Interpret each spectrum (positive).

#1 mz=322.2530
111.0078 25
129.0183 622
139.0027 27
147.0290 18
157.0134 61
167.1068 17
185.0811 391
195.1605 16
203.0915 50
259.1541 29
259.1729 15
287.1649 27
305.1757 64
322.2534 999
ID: No confident formula. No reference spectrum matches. RT 8.9 min.

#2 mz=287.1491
107.0856 33
111.0078 58 C5H3O3+
129.0183 999 C5H5O4+
135.0806 31
139.0027 48
147.0442 315 C9H7O2+
149.0599 108 C9H9O2+
157.0134 56 C6H5O5+
163.0756 32
173.0600 33
185.0811 124 C9H13O4+
208.0885 42
223.1121 213
241.1226 34
ID: Ion formula probably C14H23O6+. RT 8.7 min.

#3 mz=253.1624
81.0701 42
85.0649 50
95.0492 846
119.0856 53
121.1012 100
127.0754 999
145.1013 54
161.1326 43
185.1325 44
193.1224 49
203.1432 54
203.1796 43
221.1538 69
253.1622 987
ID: Small ions: 121.1012 C9H13+, 119.0856 C9H11+, 95.0492 C6H7O+, 85.0649 C5H9O+. No confident formula. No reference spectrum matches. RT 9.0 min.

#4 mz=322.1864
111.0077 38
129.0184 999 C5H5O4+
139.0028 49
147.0289 31
157.0134 106 C6H5O5+
185.0811 645
195.1606 27
203.0916 87 C9H15O5+
259.1512 56
287.1650 28
305.1764 44
ID: Tentatively 1,3-Dibutyl citrate, CCCCOC(=O)CC(O)(CC(=O)OCCCC)C(=O)O or a related isomer (C14H24O7, [M+NH4]+). RT 8.8 min.
Chance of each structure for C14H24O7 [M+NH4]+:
- 0.28 1,3-Dibutyl citrate, CCCCOC(=O)CC(O)(CC(=O)OCCCC)C(=O)O
- 0.09 5-butoxy-3-butoxycarbonyl-3-hydroxy-5-oxopentanoic acid, CCCCOC(=O)CC(O)(CC(=O)O)C(=O)OCCCC
- 0.63 none of these

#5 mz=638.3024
87.0442 289 C4H7O2+
105.0548 43 C4H9O3+
155.0705 999 C8H11O3+
164.1071 24
173.0811 175 C8H13O4+
191.0916 75 C8H15O5+
241.1073 116 C12H17O5+
259.1179 254 C12H19O6+
277.1283 65 C12H21O7+
345.1548 154 C16H25O8+
363.1649 53 C16H27O9+
431.1915 44 C20H31O10+
449.2017 34
ID: Likely CC(O)CC(=O)OC(C)CC(=O)OC(C)CC(=O)OC(C)CC(=O)OC(C)CC(=O)OC(C)CC(=O)OC(C)CC(=O)O (C28H44O15, [M+NH4]+). RT 8.9 min.
Chance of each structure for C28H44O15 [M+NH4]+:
- 0.75 CC(O)CC(=O)OC(C)CC(=O)OC(C)CC(=O)OC(C)CC(=O)OC(C)CC(=O)OC(C)CC(=O)OC(C)CC(=O)O
- 0.25 none of these

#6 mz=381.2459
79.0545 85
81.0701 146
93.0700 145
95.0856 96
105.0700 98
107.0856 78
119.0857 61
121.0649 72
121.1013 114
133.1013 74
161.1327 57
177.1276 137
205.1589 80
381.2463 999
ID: Formula candidates: C22H37O3S+, score 0.55. Assuming C22H37O3S+: fragment formulas: 205.1589 C14H21O+, 177.1276 C12H17O+, 161.1327 C12H17+, 133.1013 C10H13+, 121.1013 C9H13+, 121.0649 C8H9O+, 119.0857 C9H11+, 107.0856 C8H11+, 105.0700 C8H9+, 95.0856 C7H11+, 93.0700 C7H9+, 81.0701 C6H9+, 79.0545 C6H7+. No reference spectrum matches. RT 8.0 min.

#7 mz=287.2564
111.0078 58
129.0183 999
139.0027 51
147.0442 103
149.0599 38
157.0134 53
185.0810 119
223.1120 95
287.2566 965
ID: Ion formula probably C20H32N+. The selected precursor is its M+1 isotope peak. RT 8.7 min.

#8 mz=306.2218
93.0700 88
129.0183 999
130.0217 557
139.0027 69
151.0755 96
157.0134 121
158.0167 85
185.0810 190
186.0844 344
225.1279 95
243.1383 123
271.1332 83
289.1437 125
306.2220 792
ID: Small ions: 93.0700 C7H9+. No confident formula. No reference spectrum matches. RT 8.8 min.

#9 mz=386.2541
87.0442 360 C4H7O2+
89.0598 24
121.0648 323 C8H9O+
133.0859 39
163.0755 112 C10H11O2+
177.1275 522 C12H17O+
207.1018 999 C12H15O3+
219.1381 29
263.1644 198
313.1649 151 C16H25O6+ (C4H11N lost)
ID: Likely Cc1cc(CCC(=O)OCCOCCOCCO)cc(C(C)(C)C)c1O (C20H32O6, [M+NH4]+). Likely class: Benzene and substituted derivatives. RT 8.9 min.
Chance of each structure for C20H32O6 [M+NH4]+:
- 0.80 Cc1cc(CCC(=O)OCCOCCOCCO)cc(C(C)(C)C)c1O
- 0.20 none of these

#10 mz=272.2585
85.1014 26 C6H13+
100.0759 23 C5H10NO+
104.0707 412 C4H10NO2+
237.1855 23
272.2605 999 C16H34NO2+ precursor
ID: [M+H]+ of C16H33NO2; probably 2-(Dodecyldimethylammonio)acetate, CCCCCCCCCCCC[N+](C)(C)CC(=O)[O-] or a near isomer. Likely class: Carboxylic acids and derivatives. RT 9.1 min.
Chance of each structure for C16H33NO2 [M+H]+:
- 0.78 2-(Dodecyldimethylammonio)acetate, CCCCCCCCCCCC[N+](C)(C)CC(=O)[O-]
- 0.22 none of these

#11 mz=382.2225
115.0755 476 C6H11O2+
145.1013 223 C11H13+
157.1014 259 C12H13+
185.1326 402 C14H17+
195.1170 433 C15H15+
199.1482 283 C15H19+
209.1328 390 C16H17+
213.1276 775
227.1433 999
237.1279 246 C17H17O+
255.1383 382 C17H19O2+
269.1540 190 C18H21O2+
287.1645 251 C18H23O3+ (C2H9NO3 lost)
347.1857 390 C20H27O5+ (H2O + NH3 lost)
ID: Ion C20H32NO6+, likely [M+NH4]+ of C20H28O6; structure open. RT 8.1 min.

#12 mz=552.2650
87.0442 394 C4H7O2+
105.0548 73 C4H9O3+
155.0705 999 C8H11O3+
173.0811 244 C8H13O4+
191.0916 117 C8H15O5+
241.1071 112 C12H17O5+
259.1180 299 C12H19O6+
277.1285 99 C12H21O7+
345.1550 133 C16H25O8+
363.1653 74 C16H27O9+
431.1915 21
ID: Likely CC(O)CC(=O)OC(C)CC(=O)OC(C)CC(=O)OC(C)CC(=O)OC(C)CC(=O)OC(C)CC(=O)O (C24H38O13, [M+NH4]+). Likely class: Carboxylic acids and derivatives. RT 8.2 min.
Chance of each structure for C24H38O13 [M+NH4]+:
- 0.76 CC(O)CC(=O)OC(C)CC(=O)OC(C)CC(=O)OC(C)CC(=O)OC(C)CC(=O)OC(C)CC(=O)O
- 0.24 none of these

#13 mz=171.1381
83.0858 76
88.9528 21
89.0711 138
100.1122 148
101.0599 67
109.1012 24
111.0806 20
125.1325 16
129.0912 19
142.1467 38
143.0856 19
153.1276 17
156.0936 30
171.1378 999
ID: Ion C10H19O2+, likely [M+H]+ of C10H18O2; structure open. RT 8.8 min.

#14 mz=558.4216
97.0650 28
99.0442 29
99.0806 48 C6H11O+
101.0963 40 C6H13O+
115.0755 177 C6H11O2+
117.0912 999 C6H13O2+
124.0395 52
157.1226 22
175.1331 453 C9H19O3+
233.1750 201 C12H25O4+
291.2167 40
541.3940 37
ID: [M+NH4]+ of C27H56O10; best candidate, uncertain: PPG (9), CC(O)COC(C)COC(C)COC(C)COC(C)COC(C)COC(C)COC(C)COC(C)CO. Likely class: Organooxygen compounds. RT 8.7 min.
Chance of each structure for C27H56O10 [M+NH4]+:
- 0.67 PPG (9), CC(O)COC(C)COC(C)COC(C)COC(C)COC(C)COC(C)COC(C)COC(C)CO
- 0.33 none of these

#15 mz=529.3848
81.0701 91 C6H9+
83.0494 35 C5H7O+
83.0857 169 C6H11+
84.0810 46 C5H10N+
95.0856 29 C7H11+
123.1169 287 C9H15+
124.1122 17
140.1435 602 C9H18N+
156.1386 27 C9H18NO+
212.1649 24
342.2644 290 C19H36NO4+
482.3848 282
484.3640 22
529.3853 999 C28H53N2O7+ precursor
ID: Ion C28H53N2O7+, likely [M+H]+ of C28H52N2O7; structure open. RT 8.5 min.

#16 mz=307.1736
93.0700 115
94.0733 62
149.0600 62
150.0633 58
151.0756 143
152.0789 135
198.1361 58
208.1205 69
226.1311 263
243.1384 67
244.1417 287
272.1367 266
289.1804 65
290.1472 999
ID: Ion formula probably C17H24NO4+. The selected precursor is its M+1 isotope peak. RT 7.8 min.

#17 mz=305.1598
111.0077 45 C5H3O3+
129.0183 999 C5H5O4+
139.0027 92
147.0289 25
157.0134 112 C6H5O5+
185.0810 356 C9H13O4+
ID: Tentatively 5-butoxy-3-butoxycarbonyl-3-hydroxy-5-oxopentanoic acid, CCCCOC(=O)CC(O)(CC(=O)O)C(=O)OCCCC or a related isomer (C14H24O7, [M+H]+). Likely class: Carboxylic acids and derivatives. RT 8.8 min.
Chance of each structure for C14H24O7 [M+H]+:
- 0.31 5-butoxy-3-butoxycarbonyl-3-hydroxy-5-oxopentanoic acid, CCCCOC(=O)CC(O)(CC(=O)O)C(=O)OCCCC
- 0.22 1,3-Dibutyl citrate, CCCCOC(=O)CC(O)(CC(=O)OCCCC)C(=O)O
- 0.03 CCCCOC(=O)CC(O)(CC(=O)OCC)C(=O)OCC
- 0.44 none of these

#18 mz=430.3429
100.0758 50 C5H10NO+
100.1122 84 C6H14N+
133.0650 181 C9H9O+
192.1384 35
206.1542 999 C13H20NO+
225.1965 519 C13H25N2O+
ID: Ion formula probably C26H44N3O2+. RT 8.6 min.

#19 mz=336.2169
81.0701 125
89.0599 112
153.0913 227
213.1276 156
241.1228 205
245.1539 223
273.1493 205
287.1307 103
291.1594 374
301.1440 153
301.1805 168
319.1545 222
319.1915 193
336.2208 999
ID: Losses from the precursor: NH3 to 319.1915, H2O + NH3 to 301.1805, C2H7N to 291.1594, C3H9NO2 to 245.1539. Formula candidates: C19H30NO4+, score 0.82. The first would be C19H26O4 as [M+NH4]+. Assuming C19H30NO4+: peaks explained: 319.1915 C19H27O4+, 301.1805 C19H25O3+, 291.1594 C17H23O4+, 273.1493 C17H21O3+, 245.1539 C16H21O2+, 241.1228 C16H17O2+, 153.0913 C9H13O2+, 81.0701 C6H9+. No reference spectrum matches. RT 8.3 min.

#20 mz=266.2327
97.1013 73 C7H13+
101.0962 43 C6H13O+
115.1119 753 C7H15O+
117.0911 403 C6H13O2+
173.1538 999 C10H21O2+ (C3H11NO2 lost)
249.2063 577 C13H29O4+ (NH3 lost)
ID: Likely Tri(propylene glycol) butyl ether, CCCCOCC(C)OCC(C)OCC(C)O (C13H28O4, [M+NH4]+). Likely class: Organooxygen compounds. RT 8.2 min.
Chance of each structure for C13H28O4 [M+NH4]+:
- 0.71 Tri(propylene glycol) butyl ether, CCCCOCC(C)OCC(C)OCC(C)O
- 0.08 3-[3-(3-butoxypropoxy)propoxy]propan-1-ol, CCCCOCCCOCCCOCCCO
- 0.21 none of these

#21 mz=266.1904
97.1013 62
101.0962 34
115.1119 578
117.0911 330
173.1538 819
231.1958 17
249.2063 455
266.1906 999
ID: Small ions: 173.1538 C10H21O2+, 117.0911 C6H13O2+, 115.1119 C7H15O+. No confident formula. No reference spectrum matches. RT 8.2 min.

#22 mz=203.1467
77.0059 205 C2H5OS+
81.0702 27 C6H9+
83.0857 133 C6H11+
85.1014 44 C6H13+
87.0265 25 C4H7S+
91.0213 95 C3H7OS+
95.0856 51 C7H11+
97.1013 171 C7H13+
101.0421 27 C5H9S+
105.0371 45 C4H9OS+ (C7H14 lost)
109.1014 25 C8H13+ (C3H10OS lost)
111.1170 29 C8H15+ (C3H8OS lost)
119.0527 46 C5H11OS+ (C6H12 lost)
203.1466 999 C11H23OS+ precursor
ID: Ion C11H23OS+, likely [M+H]+ of C11H22OS; structure open. RT 8.3 min.

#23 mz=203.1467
77.0059 149 C2H5OS+
83.0858 151 C6H11+
85.1014 30 C6H13+
87.0265 45 C4H7S+
91.0214 106 C3H7OS+
95.0856 45 C7H11+
97.1013 183 C7H13+
105.0370 224 C4H9OS+ (C7H14 lost)
143.0857 96
157.1013 46
161.0963 90
175.1119 30
185.0964 104
203.1465 999 C11H23OS+ precursor
ID: Ion C11H23OS+, likely [M+H]+ of C11H22OS; structure open. RT 7.9 min.

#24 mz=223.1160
107.0855 24 C8H11+
121.1012 21 C9H13+
149.0241 25
149.0420 101 C9H9S+ (C4H10O lost)
163.0578 193 C10H11S+ (C3H8O lost)
163.1118 22 C11H15O+ (C2H4S lost)
172.1248 42 C13H16+•
176.0656 49 C11H12S+•
177.0734 217 C11H13S+ (C2H6O lost)
190.0810 36 C12H14S+•
205.1042 38 C13H17S+ (H2O lost)
206.1125 83 C13H18S+•
208.0884 53
223.1145 999 C13H19OS+ precursor
ID: Ion C13H19OS+, likely [M+H]+ of C13H18OS; structure open. RT 8.2 min.

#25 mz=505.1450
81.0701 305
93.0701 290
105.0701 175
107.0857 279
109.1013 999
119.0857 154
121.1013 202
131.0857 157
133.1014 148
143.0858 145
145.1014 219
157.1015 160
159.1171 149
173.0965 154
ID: Small ions: 159.1171 C12H15+, 157.1015 C12H13+, 145.1014 C11H13+, 143.0858 C11H11+, 133.1014 C10H13+, 131.0857 C10H11+, 121.1013 C9H13+, 119.0857 C9H11+, 109.1013 C8H13+, 107.0857 C8H11+, 105.0701 C8H9+, 93.0701 C7H9+, 81.0701 C6H9+. Formula candidates: C23H25N2O11+, score 0.20. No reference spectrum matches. RT 8.5 min.

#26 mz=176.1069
94.0654 101 C6H8N+ (C5H6O lost)
105.0336 264 C7H5O+ (C4H9N lost)
106.0652 124 C7H8N+ (C4H6O lost)
112.1121 66
119.0860 92 C9H11+ (C2H3NO lost)
120.0809 132 C8H10N+ (C3H4O lost)
122.0598 323 C7H8NO+ (C4H6 lost)
130.1230 282
131.1263 69
132.1283 208
134.1047 66
148.0754 80 C9H10NO+ (C2H4 lost)
148.1115 90 C10H14N+ (CO lost)
176.1063 999 C11H14NO+ precursor
ID: Ion formula probably C11H14NO+. A better scan would help confirm this. RT 8.0 min.

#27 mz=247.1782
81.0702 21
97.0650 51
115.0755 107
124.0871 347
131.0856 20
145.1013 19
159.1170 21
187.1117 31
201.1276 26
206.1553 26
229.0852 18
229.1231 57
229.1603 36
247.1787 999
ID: Composition C13H24N2NaO+; not identified further. Another ion of the same compound would help confirm this. RT 8.6 min.

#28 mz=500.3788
99.0805 41 C6H11O+
101.0962 31
115.0755 114 C6H11O2+
117.0912 999 C6H13O2+
175.1331 426 C9H19O3+
192.1385 25
233.1750 152 C12H25O4+
251.1856 33
291.2169 29
309.0665 23
309.2275 30
483.3537 44 C24H51O9+ (NH3 lost)
ID: Likely PPG (8), CC(O)COC(C)COC(C)COC(C)COC(C)COC(C)COC(C)COC(C)CO (C24H50O9, [M+NH4]+). Likely class: Organooxygen compounds. RT 7.9 min.
Chance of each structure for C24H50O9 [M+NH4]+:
- 0.77 PPG (8), CC(O)COC(C)COC(C)COC(C)COC(C)COC(C)COC(C)COC(C)CO
- 0.05 OCCCOCCCOCCCOCCCOCCCOCCCOCCCOCCCO
- 0.04 CC(O)COC(C)COC(C)COC(C)COCC(C)OCC(C)OCC(C)OCC(C)O
- 0.14 none of these

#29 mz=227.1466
77.0058 16 C2H5OS+
81.0701 52 C6H9+
83.0857 16 C6H11+
93.0699 18 C7H9+
95.0856 114 C7H11+
100.1121 83
101.1154 72
102.1186 21
107.0856 23 C8H11+
109.1012 26 C8H13+
121.1012 49 C9H13+
135.1168 27 C10H15+ (C3H8OS lost)
177.1639 75 C13H21+ (H2OS lost)
227.1467 999 C13H23OS+ precursor
ID: Ion C13H23OS+, likely [M+H]+ of C13H22OS; structure open. A better scan would help confirm this. RT 8.5 min.

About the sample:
Source given for the study: environmental samples
Instrument: Q Exactive
Study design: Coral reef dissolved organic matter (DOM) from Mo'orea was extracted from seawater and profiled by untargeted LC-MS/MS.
Material: seawater DOM (PPL extract)
Method: Q Exactive LC-MS/MS, PPL extract
Setting: coral reef, Mo'orea
Data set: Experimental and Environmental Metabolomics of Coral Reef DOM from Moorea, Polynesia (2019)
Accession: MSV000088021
